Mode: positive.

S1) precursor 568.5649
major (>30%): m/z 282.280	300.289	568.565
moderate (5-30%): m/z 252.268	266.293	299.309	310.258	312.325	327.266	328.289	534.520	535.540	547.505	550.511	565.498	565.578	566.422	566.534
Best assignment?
Tentatively the lipid Cer 36:0;O2 (C36H73NO3, [M+H]+). This scan alone may not settle the call. tR 13.7 min.
Assigned peaks: 252.268 C17H34N+ | 282.280 C18H36NO+ | 300.289 C18H38NO2+ | 312.325 C20H42NO+ | 328.289 C19H38NO3+ | 568.565 precursor

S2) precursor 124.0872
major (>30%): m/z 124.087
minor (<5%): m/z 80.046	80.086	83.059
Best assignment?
Best ion formula, uncertain: C6H10N3+. tR 13.8 min.

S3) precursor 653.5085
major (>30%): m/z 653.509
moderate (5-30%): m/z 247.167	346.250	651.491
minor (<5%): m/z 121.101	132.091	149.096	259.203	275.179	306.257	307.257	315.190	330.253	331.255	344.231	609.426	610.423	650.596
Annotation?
Best ion formula, uncertain: C40H70NaO5+. Another ion of the same compound would help confirm this. tR 13.7 min.

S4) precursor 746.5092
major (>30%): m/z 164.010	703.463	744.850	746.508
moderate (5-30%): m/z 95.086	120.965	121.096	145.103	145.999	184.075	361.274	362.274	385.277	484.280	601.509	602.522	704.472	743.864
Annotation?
Best ion formula, uncertain: C41H74NNaO7P+. tR 13.8 min.
Assigned peaks: 145.103 C11H13+ | 362.274 C22H36NO3+ | 703.463 C39H69NaO7P+ (C2H5N lost) | 704.472 C38H68NNaO7P+ (C3H6 lost) | 746.508 precursor

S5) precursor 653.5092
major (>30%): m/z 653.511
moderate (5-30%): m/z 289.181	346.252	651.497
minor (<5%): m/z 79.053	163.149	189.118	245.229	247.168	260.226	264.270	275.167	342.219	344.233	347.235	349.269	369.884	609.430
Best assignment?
Unassigned. tR 13.8 min.

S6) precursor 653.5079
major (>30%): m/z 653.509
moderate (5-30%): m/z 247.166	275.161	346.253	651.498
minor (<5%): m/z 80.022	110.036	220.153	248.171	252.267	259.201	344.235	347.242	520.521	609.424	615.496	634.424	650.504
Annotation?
Not annotated. tR 13.8 min.

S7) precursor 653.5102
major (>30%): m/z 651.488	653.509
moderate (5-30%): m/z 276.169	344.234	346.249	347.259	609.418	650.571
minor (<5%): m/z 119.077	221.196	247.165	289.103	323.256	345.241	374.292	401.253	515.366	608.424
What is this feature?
Best ion formula, uncertain: C40H70NaO5+. Another ion of the same compound would help confirm this. tR 13.7 min.

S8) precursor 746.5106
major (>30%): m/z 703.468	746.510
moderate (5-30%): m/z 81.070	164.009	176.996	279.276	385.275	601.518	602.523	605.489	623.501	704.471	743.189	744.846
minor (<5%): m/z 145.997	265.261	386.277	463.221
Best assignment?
Probably PE O-36:5, C41H74NO7P, as [M+Na]+. tR 13.8 min.
Assigned peaks: 145.997 C2H6NNaO3P+ | 164.009 C2H8NNaO4P+ | 463.221 C23H37NaO6P+ | 703.468 C39H69NaO7P+ (C2H5N lost) | 746.510 precursor

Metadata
Sample origin: Mus musculus
MS platform: maXis
Preparation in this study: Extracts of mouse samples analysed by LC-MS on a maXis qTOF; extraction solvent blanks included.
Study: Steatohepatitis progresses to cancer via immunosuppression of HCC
Keywords: HCC, NAFLD, NASH
